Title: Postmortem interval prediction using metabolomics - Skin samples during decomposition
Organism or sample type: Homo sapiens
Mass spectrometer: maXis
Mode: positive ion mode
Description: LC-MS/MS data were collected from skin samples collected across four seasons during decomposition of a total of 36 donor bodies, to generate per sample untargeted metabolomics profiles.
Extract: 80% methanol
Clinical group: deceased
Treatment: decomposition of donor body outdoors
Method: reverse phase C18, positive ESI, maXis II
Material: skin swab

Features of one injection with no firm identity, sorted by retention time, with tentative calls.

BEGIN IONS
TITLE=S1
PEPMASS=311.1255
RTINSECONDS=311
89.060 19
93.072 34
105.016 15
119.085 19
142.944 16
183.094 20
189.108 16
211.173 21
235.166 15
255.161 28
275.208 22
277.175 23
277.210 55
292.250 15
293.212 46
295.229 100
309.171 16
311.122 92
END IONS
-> Ion formula probably C14H19N2O6+. This spectrum alone may not be enough to confirm it. Much of the strong signal is not assigned to this ion.

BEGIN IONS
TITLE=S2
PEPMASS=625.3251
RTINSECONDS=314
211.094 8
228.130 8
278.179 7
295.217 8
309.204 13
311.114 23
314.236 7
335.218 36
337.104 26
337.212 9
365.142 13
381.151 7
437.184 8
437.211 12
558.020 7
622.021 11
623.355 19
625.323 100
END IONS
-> Ion formula probably C30H50NaO12+.
Fragment ions: m/z 625.323 precursor | m/z 437.211 C21H34NaO8+ | m/z 337.212 C21H30NaO2+ | m/z 311.114 C15H19O7+ | m/z 211.094 C9H16NaO4+

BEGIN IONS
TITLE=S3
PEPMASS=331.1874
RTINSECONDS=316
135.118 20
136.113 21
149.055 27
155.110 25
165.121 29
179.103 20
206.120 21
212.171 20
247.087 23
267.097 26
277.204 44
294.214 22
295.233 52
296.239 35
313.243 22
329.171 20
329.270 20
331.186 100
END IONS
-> Fragments with one fitting formula: 136.113 C9H14N+, 135.118 C10H15+.

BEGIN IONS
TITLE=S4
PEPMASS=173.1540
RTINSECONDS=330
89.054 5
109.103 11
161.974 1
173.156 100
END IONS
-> Likely formula C10H20O2 ([M+H]+, ion C10H21O2+). This scan alone may not settle the call. Confidence 0.88.
Structure candidates for C10H20O2 [M+H]+, most likely first: Capric acid, CCCCCCCCCC(=O)O 0.38 | Methyl nonanoate, CCCCCCCCC(=O)OC 0.16 | 2-Methylbutyl 2-methylbutanoate, CCC(C)COC(=O)C(C)CC 0.03 | other 0.43
Fragment ions: m/z 173.156 precursor | m/z 109.103 C8H13+ loss of C2H8O2

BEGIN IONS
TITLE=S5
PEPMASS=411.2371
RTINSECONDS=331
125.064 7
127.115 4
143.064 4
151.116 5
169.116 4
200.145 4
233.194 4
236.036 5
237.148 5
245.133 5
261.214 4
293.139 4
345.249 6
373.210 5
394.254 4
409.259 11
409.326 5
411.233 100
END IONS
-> Ion formula probably C20H36NaO7+. Another ion of the same compound would help confirm this.

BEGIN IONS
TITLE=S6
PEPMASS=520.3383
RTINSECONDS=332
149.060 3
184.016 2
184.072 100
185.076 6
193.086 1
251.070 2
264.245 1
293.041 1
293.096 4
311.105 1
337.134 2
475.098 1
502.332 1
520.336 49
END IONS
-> Likely formula C26H50NO7P ([M+H]+, ion C26H51NO7P+). Confidence 0.96.
Fragment ions: m/z 520.336 precursor | m/z 184.072 C5H15NO4P+

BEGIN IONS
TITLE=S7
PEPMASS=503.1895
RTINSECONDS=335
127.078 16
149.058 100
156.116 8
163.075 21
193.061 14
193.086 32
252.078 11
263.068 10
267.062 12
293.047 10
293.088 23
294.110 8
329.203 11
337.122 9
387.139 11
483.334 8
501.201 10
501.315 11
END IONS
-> Ion formula C26H31O10+; adduct and structure open. This scan alone may not settle the call. Much of the strong signal is not assigned to this ion.

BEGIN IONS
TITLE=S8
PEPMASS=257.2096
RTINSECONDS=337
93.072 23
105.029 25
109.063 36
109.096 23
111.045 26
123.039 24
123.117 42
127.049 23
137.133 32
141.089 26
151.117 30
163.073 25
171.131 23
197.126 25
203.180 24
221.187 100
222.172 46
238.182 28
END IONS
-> Ion formula probably C15H29O3+.
